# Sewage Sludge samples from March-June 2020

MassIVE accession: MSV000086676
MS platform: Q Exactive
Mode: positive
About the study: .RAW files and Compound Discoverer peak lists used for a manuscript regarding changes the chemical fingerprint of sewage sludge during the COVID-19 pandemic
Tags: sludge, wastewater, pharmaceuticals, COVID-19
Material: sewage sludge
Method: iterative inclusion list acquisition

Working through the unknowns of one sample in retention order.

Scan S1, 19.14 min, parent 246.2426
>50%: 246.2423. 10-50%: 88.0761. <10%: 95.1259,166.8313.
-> Ion formula C14H32NO2+; adduct and structure open.

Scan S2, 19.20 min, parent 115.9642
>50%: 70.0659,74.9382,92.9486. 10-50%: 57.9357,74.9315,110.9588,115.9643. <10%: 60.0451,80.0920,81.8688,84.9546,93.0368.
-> Likely inorganic or metal-containing ion. Confidence 0.80.

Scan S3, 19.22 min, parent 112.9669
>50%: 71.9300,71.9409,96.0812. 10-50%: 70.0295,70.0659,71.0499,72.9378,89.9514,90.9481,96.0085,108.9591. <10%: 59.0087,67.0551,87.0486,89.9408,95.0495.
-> Likely inorganic or metal-containing ion. This scan alone may not settle the call. Confidence 0.78.

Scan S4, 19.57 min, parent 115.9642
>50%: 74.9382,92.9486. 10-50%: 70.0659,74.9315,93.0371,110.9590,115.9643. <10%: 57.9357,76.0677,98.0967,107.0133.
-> Likely inorganic or metal-containing ion. Confidence 0.80.

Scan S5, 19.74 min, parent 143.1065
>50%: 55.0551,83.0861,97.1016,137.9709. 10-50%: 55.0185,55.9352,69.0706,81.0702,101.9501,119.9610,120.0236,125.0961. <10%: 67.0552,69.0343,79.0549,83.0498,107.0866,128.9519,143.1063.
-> Tentatively gamma-Octanolactone, CCCCC1CCC(=O)O1 (C8H14O2, [M+H]+). Confidence 0.51.
Peak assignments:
- 143.1063: C8H15O2+ (precursor)
- 125.0961: C8H13O+ (loss of H2O)
- 107.0866: C8H11+ (loss of 2 H2O)
- 97.1016: C7H13+ (loss of CH2O2)
- 83.0861: C6H11+ (loss of C2H4O2)
- 83.0498: C5H7O+ (loss of C3H8O)
- 81.0702: C6H9+ (loss of C2H6O2)
- 79.0549: C6H7+ (loss of C2H8O2)
- 69.0706: C5H9+ (loss of C3H6O2)
- 69.0343: C4H5O+ (loss of C4H10O)
- 67.0552: C5H7+ (loss of C3H8O2)
- 55.0551: C4H7+ (loss of C4H8O2)
- 55.0185: C3H3O+ (loss of C5H12O)
Possible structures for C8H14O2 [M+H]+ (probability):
- gamma-Octanolactone, CCCCC1CCC(=O)O1, p=0.51
- CCCC1CCCC(=O)O1, p=0.17
- something else, p=0.32

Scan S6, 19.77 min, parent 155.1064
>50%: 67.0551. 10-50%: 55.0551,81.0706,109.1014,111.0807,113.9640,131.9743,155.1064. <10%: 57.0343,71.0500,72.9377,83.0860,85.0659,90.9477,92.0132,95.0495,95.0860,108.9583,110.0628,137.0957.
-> Likely formula C9H14O2 ([M+H]+, ion C9H15O2+). Confidence 0.90.
Peak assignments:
- 155.1064: C9H15O2+ (precursor)
- 137.0957: C9H13O+ (loss of H2O)
- 111.0807: C7H11O+ (loss of C2H4O)
- 109.1014: C8H13+ (loss of CH2O2)
- 95.0860: C7H11+ (loss of C2H4O2)
- 95.0495: C6H7O+ (loss of C3H8O)
- 85.0659: C5H9O+ (loss of C4H6O)
- 83.0860: C6H11+ (loss of C3H4O2)
- 81.0706: C6H9+ (loss of C3H6O2)
- 71.0500: C4H7O+ (loss of C5H8O)
- 67.0551: C5H7+ (loss of C4H8O2)
- 57.0343: C3H5O+ (loss of C6H10O)
- 55.0551: C4H7+

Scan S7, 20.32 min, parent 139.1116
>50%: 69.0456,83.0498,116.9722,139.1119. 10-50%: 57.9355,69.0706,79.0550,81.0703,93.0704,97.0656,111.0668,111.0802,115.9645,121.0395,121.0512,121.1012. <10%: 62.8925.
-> Ion formula C9H15O+; adduct and structure open.

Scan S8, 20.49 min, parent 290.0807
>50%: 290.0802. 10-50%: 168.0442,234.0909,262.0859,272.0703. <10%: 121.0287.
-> Likely formula C18H11NO3 ([M+H]+, ion C18H12NO3+).

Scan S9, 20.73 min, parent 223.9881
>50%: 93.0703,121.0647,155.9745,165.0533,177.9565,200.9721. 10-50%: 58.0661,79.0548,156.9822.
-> Likely inorganic or metal-containing ion. This scan alone may not settle the call. Confidence 0.78.

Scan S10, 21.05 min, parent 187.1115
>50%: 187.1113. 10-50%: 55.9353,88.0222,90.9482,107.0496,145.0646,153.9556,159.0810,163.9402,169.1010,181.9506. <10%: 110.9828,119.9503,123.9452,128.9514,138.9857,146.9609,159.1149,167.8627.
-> Tentative composition C13H15O+. This spectrum alone may not be enough to confirm it.

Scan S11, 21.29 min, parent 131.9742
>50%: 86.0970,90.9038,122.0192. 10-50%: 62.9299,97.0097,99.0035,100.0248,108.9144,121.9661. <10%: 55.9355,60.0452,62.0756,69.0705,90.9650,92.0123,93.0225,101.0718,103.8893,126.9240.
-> No confident formula. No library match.

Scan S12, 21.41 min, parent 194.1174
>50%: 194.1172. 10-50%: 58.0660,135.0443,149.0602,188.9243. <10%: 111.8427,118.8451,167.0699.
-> Tentatively (4-carboxyphenyl)methyl-trimethylazanium, C[N+](C)(C)Cc1ccc(C(=O)O)cc1 (C11H16NO2, [M]+). Confidence 0.64.
Peak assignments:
- 194.1172: C11H16NO2+ (precursor)
- 149.0602: C9H9O2+ (loss of C2H7N)
- 135.0443: C8H7O2+ (loss of C3H9N)
- 58.0660: C3H8N+
Possible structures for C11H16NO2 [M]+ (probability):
- (4-carboxyphenyl)methyl-trimethylazanium, C[N+](C)(C)Cc1ccc(C(=O)O)cc1, p=0.64
- (3-carboxyphenyl)methyl-trimethylazanium, C[N+](C)(C)Cc1cccc(C(=O)O)c1, p=0.03
- something else, p=0.33

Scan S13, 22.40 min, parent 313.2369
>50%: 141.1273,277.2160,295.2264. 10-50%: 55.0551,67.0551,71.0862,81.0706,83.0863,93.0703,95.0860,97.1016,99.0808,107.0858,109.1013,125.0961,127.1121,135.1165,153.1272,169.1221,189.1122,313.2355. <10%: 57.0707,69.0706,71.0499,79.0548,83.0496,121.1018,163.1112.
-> Ion formula C18H33O4+; adduct and structure open. Confidence 1.00.
Peak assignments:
- 313.2355: C18H33O4+ (precursor)
- 277.2160: C18H29O2+ (loss of 2 H2O)
- 189.1122: C9H17O4+
- 169.1221: C10H17O2+
- 163.1112: C11H15O+
- 153.1272: C10H17O+
- 141.1273: C9H17O+
- 135.1165: C10H15+
- 127.1121: C8H15O+
- 125.0961: C8H13O+
- 121.1018: C9H13+
- 109.1013: C8H13+
- 107.0858: C8H11+
- 99.0808: C6H11O+
- 97.1016: C7H13+
- 95.0860: C7H11+
- 93.0703: C7H9+
- 83.0863: C6H11+
- 83.0496: C5H7O+
- 81.0706: C6H9+
- 79.0548: C6H7+
- 71.0862: C5H11+
- 71.0499: C4H7O+
- 69.0706: C5H9+
- 67.0551: C5H7+
- 57.0707: C4H9+
- 55.0551: C4H7+
Possible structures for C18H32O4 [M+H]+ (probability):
- CCCCCC(=O)CCCC(=O)CCCCCCCC(=O)O (in silico), p=0.08
- something else, p=0.92

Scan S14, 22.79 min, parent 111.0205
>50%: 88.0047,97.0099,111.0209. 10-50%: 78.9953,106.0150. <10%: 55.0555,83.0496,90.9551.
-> Precursor loses CH4O to 78.9953. No confident formula. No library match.

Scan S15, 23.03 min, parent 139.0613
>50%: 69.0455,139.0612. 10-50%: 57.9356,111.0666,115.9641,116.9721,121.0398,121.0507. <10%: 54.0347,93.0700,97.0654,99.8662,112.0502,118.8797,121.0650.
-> Precursor loses H2O to 121.0507, CO to 111.0666. By mass alone: 121.0507 C5H5N4+, 111.0666 C4H7N4+, 93.0700 C7H9+. No confident formula. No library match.

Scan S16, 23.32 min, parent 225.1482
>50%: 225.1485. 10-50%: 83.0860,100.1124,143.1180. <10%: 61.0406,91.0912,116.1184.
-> Tentative composition C13H21O3+. Another ion of the same compound would help confirm this.

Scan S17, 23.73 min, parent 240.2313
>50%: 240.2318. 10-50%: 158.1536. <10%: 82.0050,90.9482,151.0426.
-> Tentative composition C15H30NO+. This scan alone may not settle the call.

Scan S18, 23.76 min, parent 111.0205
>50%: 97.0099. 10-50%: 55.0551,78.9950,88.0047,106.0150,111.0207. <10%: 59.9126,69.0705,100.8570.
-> Precursor loses CH4O to 78.9950. No confident formula. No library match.

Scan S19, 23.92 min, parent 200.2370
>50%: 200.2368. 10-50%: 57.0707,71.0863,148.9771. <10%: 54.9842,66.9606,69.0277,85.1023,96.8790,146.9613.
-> Ion formula C13H30N+; adduct and structure open.
